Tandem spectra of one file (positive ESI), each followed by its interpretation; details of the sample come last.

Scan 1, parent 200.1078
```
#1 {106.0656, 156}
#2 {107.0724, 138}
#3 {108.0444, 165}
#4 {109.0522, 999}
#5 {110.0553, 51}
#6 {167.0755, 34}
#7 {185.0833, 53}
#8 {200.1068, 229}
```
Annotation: Tentatively 3-(4-methylanilino)phenol, Cc1ccc(Nc2cccc(O)c2)cc1 or a related isomer (C13H13NO, [M+H]+). Likely class: Benzene and substituted derivatives. Eluted at 5.2 min.
Peaks: 200.1068 C13H14NO+ (precursor); 109.0522 C6H7NO+•; 108.0444 C6H6NO+ (C7H8 lost); 107.0724 C7H9N+•; 106.0656 C7H8N+ (C6H6O lost)

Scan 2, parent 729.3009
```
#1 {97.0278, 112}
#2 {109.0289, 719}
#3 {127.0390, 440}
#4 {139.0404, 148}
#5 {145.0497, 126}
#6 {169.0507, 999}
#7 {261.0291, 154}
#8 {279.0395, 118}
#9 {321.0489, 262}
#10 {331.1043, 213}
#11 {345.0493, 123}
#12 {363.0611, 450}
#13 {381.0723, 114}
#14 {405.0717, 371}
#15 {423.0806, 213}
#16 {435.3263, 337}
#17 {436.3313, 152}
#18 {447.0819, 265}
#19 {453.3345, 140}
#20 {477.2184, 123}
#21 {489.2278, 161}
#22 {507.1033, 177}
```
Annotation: Fragments with one fitting formula: 109.0289 C6H5O2+. No confident formula. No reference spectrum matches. Eluted at 5.2 min.

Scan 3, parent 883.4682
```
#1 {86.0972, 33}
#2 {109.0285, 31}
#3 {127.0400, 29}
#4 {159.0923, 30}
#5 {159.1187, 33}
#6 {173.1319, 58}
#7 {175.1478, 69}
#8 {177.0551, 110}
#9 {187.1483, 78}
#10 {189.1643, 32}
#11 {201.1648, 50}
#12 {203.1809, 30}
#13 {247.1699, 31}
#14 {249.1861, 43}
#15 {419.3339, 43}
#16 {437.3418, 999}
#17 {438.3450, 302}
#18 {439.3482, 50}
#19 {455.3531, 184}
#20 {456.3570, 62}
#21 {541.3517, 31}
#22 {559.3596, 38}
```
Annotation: C45H71O17+; most likely C45H70O17 as [M+H]+. No structure assigned. Eluted at 5.2 min.
Peaks: 455.3531 C30H47O3+; 437.3418 C30H45O2+; 249.1861 C16H25O2+; 201.1648 C15H21+; 187.1483 C14H19+; 177.0551 C10H9O3+; 175.1478 C13H19+

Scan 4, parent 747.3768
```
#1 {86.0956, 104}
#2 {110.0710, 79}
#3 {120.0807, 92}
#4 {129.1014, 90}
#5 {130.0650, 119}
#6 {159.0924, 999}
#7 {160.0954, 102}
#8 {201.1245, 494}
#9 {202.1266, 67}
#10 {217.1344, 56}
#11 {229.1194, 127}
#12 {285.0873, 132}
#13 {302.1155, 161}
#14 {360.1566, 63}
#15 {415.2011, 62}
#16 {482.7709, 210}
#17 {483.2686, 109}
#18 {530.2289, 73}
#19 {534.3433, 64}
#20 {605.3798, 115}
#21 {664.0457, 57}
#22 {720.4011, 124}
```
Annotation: Fragments with one fitting formula: 159.0924 C10H11N2+, 130.0650 C9H8N+, 110.0710 C5H8N3+. Commonly read as 159.0924 (tryptophan immonium), though other structures fit. No confident formula. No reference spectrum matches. Eluted at 5.2 min.

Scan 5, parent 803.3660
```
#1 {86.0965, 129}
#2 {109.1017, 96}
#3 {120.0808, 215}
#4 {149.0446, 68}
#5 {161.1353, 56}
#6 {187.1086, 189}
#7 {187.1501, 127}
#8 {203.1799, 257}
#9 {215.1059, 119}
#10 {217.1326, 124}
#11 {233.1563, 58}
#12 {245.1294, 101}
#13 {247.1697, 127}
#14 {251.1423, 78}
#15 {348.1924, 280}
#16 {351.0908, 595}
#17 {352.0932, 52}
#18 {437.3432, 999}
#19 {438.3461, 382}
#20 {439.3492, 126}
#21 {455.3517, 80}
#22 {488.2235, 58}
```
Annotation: Fragments with one fitting formula: 109.1017 C8H13+, 86.0965 C5H12N+. No confident formula. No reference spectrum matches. Eluted at 5.5 min.

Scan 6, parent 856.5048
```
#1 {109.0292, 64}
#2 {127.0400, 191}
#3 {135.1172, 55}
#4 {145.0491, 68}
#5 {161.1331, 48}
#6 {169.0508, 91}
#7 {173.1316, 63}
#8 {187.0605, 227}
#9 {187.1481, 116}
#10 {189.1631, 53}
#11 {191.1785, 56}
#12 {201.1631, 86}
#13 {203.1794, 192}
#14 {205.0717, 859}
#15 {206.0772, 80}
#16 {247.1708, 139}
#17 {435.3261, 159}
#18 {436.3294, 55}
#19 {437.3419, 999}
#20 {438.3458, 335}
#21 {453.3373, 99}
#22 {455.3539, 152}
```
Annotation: Tentatively CC(=O)OCC1OC(OC2CCC3(C)C(CCC4(C)C3CC=C3C5CC(C)(C)CCC5(C(=O)OC5OC(CO)C(O)C(O)C5O)C(O)CC34C)C2(C)C)C(O)C(O)C1O or a related isomer (C44H70O15, [M+NH4]+). Likely class: Prenol lipids. Eluted at 5.6 min.
Peaks: 455.3539 C30H47O3+; 453.3373 C30H45O3+; 437.3419 C30H45O2+; 435.3261 C30H43O2+; 247.1708 C16H23O2+; 205.0717 C8H13O6+; 203.1794 C15H23+; 187.1481 C14H19+; 187.0605 C8H11O5+; 169.0508 C8H9O4+; 161.1331 C12H17+; 145.0491 C6H9O4+; 135.1172 C10H15+; 127.0400 C6H7O3+; 109.0292 C6H5O2+
Structure candidates for C44H70O15 [M+NH4]+, most likely first: CC(=O)OCC1OC(OC2CCC3(C)C(CCC4(C)C3CC=C3C5CC(C)(C)CCC5(C(=O)OC5OC(CO)C(O)C(O)C5O)C(O)CC34C)C2(C)C)C(O)C(O)C1O: 0.09; CC(=O)OCC1OC(OC(=O)C23CCC(C)(C)CC2C2=CCC4C5(C)CCC(OC6OC(CO)C(O)C(O)C6O)C(C)(C)C5CCC4(C)C2(C)CC3O)C(O)C(O)C1O: 0.07; other: 0.84

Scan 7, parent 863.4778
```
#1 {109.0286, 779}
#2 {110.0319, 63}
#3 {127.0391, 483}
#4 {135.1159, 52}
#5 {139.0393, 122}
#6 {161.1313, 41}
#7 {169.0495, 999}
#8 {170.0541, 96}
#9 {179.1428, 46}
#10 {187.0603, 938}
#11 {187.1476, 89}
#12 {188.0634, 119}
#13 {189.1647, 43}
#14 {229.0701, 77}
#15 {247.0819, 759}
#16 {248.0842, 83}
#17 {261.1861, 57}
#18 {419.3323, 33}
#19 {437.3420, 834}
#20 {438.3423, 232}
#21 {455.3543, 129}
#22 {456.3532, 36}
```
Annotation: Fragments with one fitting formula: 139.0393 C7H7O3+, 127.0391 C6H7O3+, 109.0286 C6H5O2+. No confident formula. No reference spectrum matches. Eluted at 5.9 min.

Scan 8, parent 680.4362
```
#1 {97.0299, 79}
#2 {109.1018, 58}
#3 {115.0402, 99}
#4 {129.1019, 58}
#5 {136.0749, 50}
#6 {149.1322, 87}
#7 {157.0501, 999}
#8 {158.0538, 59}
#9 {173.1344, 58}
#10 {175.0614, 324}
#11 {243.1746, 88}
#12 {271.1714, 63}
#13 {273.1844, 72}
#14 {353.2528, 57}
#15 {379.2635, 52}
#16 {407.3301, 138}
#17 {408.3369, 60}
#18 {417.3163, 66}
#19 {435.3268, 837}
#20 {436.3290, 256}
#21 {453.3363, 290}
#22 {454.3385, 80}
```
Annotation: C37H62NO10+; most likely C37H58O10 as [M+NH4]+. No structure assigned. Eluted at 5.5 min.
Peaks: 453.3363 C30H45O3+; 407.3301 C29H43O+; 353.2528 C17H37O7+; 273.1844 C18H25O2+; 243.1746 C17H23O+; 175.0614 C7H11O5+; 157.0501 C7H9O4+; 149.1322 C11H17+; 115.0402 C5H7O3+; 109.1018 C8H13+

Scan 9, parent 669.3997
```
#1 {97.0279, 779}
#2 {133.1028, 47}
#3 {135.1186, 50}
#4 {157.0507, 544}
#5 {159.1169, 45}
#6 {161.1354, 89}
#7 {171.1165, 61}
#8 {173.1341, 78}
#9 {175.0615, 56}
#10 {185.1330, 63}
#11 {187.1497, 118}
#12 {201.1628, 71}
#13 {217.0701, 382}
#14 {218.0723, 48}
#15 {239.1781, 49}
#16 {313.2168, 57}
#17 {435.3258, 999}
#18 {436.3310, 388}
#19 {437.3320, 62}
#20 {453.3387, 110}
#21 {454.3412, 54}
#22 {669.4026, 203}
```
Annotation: Tentative composition C39H57O9+. Eluted at 6.1 min.
Peaks: 669.4026 C39H57O9+ (precursor); 453.3387 C30H45O3+; 435.3258 C30H43O2+; 313.2168 C21H29O2+; 185.1330 C14H17+; 175.0615 C7H11O5+; 171.1165 C13H15+; 159.1169 C12H15+; 157.0507 C7H9O4+; 97.0279 C5H5O2+

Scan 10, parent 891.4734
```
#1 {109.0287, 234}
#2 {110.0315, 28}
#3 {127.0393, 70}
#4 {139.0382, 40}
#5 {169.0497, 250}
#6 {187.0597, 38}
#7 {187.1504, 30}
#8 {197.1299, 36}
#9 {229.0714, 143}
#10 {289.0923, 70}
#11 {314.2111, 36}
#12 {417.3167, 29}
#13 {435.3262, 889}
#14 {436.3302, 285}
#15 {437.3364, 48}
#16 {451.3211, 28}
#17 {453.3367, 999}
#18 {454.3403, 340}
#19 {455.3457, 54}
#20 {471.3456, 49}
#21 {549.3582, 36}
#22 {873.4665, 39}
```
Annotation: Tentative composition C47H71O16+. Eluted at 5.7 min.
Peaks: 453.3367 C30H45O3+; 435.3262 C30H43O2+; 289.0923 C12H17O8+; 229.0714 C10H13O6+; 169.0497 C8H9O4+; 127.0393 C6H7O3+; 109.0287 C6H5O2+

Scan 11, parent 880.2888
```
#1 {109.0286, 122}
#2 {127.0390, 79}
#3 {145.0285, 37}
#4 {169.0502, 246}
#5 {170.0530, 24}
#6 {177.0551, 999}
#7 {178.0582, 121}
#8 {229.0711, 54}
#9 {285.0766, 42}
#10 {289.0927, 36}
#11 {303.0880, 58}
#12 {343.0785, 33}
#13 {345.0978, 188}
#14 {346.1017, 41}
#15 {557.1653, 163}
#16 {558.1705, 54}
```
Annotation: Tentatively COc1cc(C=CC(=O)OCC2OC(COC(C)=O)(OC3OC(COC(C)=O)C(O)C(OC(C)=O)C3OC(C)=O)C(OC(=O)C=Cc3ccc(O)c(OC)c3)C2O)ccc1O or a related isomer (C40H46O21, [M+NH4]+). Likely class: Carboxylic acids and derivatives. Eluted at 5.2 min.
Peaks: 557.1653 C28H29O12+; 345.0978 C18H17O7+; 303.0880 C16H15O6+; 285.0766 C16H13O5+; 229.0711 C10H13O6+; 177.0551 C10H9O3+; 169.0502 C8H9O4+; 127.0390 C6H7O3+; 109.0286 C6H5O2+
Structure candidates for C40H46O21 [M+NH4]+, most likely first: COc1cc(C=CC(=O)OCC2OC(COC(C)=O)(OC3OC(COC(C)=O)C(OC(C)=O)C(O)C3OC(C)=O)C(OC(=O)C=Cc3ccc(O)c(OC)c3)C2O)ccc1O: 0.30; COc1cc(C=CC(=O)OCC2OC(COC(C)=O)(OC3OC(COC(C)=O)C(O)C(OC(C)=O)C3OC(C)=O)C(OC(=O)C=Cc3ccc(O)c(OC)c3)C2O)ccc1O: 0.19; COc1cc(C=CC(=O)OCC2OC(COC(C)=O)(OC3OC(COC(C)=O)C(OC(C)=O)C(OC(C)=O)C3O)C(OC(=O)C=Cc3ccc(O)c(OC)c3)C2O)ccc1O: 0.09; other: 0.42

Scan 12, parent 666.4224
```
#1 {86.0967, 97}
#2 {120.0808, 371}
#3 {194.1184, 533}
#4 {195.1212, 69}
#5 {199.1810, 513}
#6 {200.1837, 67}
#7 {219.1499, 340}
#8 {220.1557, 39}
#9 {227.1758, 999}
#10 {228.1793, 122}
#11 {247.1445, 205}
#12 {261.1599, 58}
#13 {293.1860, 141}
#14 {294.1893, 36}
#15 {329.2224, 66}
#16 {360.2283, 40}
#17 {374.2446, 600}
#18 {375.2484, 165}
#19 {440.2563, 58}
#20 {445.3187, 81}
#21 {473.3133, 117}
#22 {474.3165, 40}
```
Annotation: Fragments with one fitting formula: 86.0967 C5H12N+. No confident formula. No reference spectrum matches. Eluted at 5.3 min.

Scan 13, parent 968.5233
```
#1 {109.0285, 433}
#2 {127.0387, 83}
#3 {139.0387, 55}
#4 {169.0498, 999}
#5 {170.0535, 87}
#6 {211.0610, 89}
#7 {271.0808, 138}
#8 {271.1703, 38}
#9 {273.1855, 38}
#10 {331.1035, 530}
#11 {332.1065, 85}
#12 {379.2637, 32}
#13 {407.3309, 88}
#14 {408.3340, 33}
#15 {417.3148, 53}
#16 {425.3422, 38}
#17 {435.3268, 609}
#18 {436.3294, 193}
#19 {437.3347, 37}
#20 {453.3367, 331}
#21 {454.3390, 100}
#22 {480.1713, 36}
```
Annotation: Tentative composition C49H78NO18+. Eluted at 6.1 min.
Peaks: 453.3367 C30H45O3+; 435.3268 C30H43O2+; 417.3148 C30H41O+; 407.3309 C29H43O+; 331.1035 C14H19O9+; 271.0808 C12H15O7+; 211.0610 C10H11O5+; 169.0498 C8H9O4+; 139.0387 C7H7O3+; 127.0387 C6H7O3+; 109.0285 C6H5O2+

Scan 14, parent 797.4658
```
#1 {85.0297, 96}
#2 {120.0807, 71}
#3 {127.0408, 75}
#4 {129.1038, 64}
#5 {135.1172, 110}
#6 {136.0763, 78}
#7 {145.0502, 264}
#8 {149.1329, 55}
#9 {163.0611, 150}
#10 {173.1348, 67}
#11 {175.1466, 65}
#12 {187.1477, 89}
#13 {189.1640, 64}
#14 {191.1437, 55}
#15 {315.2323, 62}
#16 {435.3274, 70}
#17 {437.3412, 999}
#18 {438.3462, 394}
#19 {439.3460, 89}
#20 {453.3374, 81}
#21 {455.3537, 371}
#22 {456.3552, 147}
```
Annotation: Fragments with one fitting formula: 149.1329 C11H17+, 136.0763 C8H10NO+, 135.1172 C10H15+. No confident formula. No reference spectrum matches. Eluted at 5.4 min.

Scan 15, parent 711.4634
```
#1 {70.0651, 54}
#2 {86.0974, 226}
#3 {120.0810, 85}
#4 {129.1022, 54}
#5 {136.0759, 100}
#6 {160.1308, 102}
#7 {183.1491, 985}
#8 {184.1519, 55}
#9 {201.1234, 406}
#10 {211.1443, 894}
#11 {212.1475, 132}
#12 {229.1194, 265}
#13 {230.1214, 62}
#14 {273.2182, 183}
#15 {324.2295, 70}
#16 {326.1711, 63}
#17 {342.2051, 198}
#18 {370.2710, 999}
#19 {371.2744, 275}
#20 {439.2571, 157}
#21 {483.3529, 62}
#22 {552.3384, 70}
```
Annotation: Fragments with one fitting formula: 136.0759 C8H10NO+, 70.0651 C4H8N+. No confident formula. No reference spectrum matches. Eluted at 5.1 min.

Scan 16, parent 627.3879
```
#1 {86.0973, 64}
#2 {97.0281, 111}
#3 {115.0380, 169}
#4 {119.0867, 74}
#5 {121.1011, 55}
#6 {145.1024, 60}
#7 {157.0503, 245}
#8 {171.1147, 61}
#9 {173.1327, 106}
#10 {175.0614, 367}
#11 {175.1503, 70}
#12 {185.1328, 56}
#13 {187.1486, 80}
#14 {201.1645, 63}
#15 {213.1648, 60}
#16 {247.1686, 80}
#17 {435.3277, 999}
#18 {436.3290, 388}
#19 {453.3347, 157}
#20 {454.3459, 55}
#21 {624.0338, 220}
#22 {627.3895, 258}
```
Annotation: Tentative composition C37H55O8+. This scan alone may not settle the call. Eluted at 5.4 min.
Peaks: 627.3895 C37H55O8+ (precursor); 435.3277 C30H43O2+; 247.1686 C16H23O2+; 213.1648 C16H21+; 201.1645 C15H21+; 187.1486 C14H19+; 185.1328 C14H17+; 175.0614 C7H11O5+; 173.1327 C13H17+; 157.0503 C7H9O4+; 145.1024 C11H13+; 121.1011 C9H13+; 119.0867 C9H11+; 97.0281 C5H5O2+

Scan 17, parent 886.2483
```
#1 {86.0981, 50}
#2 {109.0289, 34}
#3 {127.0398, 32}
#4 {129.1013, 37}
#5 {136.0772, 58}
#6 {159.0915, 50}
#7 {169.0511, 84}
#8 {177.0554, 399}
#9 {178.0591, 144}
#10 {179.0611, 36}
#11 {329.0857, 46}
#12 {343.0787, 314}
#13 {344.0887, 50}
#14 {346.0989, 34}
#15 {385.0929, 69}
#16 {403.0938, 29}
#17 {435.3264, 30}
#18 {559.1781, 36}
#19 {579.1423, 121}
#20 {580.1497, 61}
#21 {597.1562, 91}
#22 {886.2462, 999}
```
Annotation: Fragments with one fitting formula: 159.0915 C10H11N2+, 127.0398 C6H7O3+, 109.0289 C6H5O2+. No confident formula. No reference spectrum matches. Eluted at 5.2 min.

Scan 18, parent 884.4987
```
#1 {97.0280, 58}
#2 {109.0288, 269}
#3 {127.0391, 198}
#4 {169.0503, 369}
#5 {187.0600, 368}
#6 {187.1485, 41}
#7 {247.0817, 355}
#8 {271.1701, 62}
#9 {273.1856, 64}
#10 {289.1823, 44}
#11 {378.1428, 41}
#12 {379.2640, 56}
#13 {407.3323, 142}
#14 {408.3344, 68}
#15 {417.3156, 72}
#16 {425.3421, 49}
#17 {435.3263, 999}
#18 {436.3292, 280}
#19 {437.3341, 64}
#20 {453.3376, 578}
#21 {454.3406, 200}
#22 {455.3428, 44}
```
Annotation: Fragments with one fitting formula: 127.0391 C6H7O3+, 109.0288 C6H5O2+. No confident formula. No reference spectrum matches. Eluted at 5.3 min.

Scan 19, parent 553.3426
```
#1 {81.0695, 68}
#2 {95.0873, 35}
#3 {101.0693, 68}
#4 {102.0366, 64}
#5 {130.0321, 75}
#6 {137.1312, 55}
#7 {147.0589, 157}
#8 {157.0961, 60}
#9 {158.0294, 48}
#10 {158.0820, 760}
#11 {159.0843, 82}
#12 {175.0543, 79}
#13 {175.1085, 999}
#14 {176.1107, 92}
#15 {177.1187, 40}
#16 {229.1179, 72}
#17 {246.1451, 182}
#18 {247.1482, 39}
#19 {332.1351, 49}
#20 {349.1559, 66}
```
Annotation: Fragments with one fitting formula: 158.0820 C7H12NO3+, 81.0695 C6H9+. Candidate ion formulas, none certain: C28H49N4O5S+, score 0.09. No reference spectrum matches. Eluted at 5.5 min.

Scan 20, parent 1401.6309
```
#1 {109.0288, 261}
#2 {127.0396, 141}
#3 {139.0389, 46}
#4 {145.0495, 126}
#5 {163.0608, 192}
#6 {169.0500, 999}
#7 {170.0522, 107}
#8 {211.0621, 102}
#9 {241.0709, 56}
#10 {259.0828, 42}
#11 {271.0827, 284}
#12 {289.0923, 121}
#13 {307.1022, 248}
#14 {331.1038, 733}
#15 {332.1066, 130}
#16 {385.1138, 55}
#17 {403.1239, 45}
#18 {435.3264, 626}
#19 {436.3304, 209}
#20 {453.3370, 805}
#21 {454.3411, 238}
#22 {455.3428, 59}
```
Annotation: Fragments with one fitting formula: 127.0396 C6H7O3+, 109.0288 C6H5O2+. No confident formula. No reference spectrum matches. Eluted at 5.2 min.

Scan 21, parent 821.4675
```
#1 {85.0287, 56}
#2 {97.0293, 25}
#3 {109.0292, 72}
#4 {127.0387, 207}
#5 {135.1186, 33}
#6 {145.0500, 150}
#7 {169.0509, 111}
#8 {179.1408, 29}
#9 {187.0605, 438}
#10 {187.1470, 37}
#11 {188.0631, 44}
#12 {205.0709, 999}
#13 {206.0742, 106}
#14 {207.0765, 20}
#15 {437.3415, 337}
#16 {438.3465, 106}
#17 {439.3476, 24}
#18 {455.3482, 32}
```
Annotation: Tentative composition C44H69O14+. Likely class: Prenol lipids. Eluted at 5.6 min.
Peaks: 437.3415 C30H45O2+; 205.0709 C8H13O6+; 187.0605 C8H11O5+; 145.0500 C6H9O4+; 127.0387 C6H7O3+; 109.0292 C6H5O2+; 85.0287 C4H5O2+

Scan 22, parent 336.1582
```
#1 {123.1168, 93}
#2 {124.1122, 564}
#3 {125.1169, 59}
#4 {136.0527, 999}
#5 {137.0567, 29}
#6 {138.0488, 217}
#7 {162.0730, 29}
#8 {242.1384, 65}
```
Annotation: Tentative composition C19H23NNaO3+. Another ion of the same compound would help confirm this. Eluted at 5.7 min.
Peaks: 136.0527 C8H8O2+•; 124.1122 C8H14N+; 123.1168 C9H15+

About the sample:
Source given for the study: food metagenome
Instrument: maXis
Preparation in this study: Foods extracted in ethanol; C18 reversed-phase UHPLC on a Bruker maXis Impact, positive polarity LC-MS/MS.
Extract: ethanol
Dose: 1x dilution
Material: food
Method: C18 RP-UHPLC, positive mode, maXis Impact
Data set: FOOD Project - Plate 1
Tags: Global FoodOmics, plate_1, simple and complex
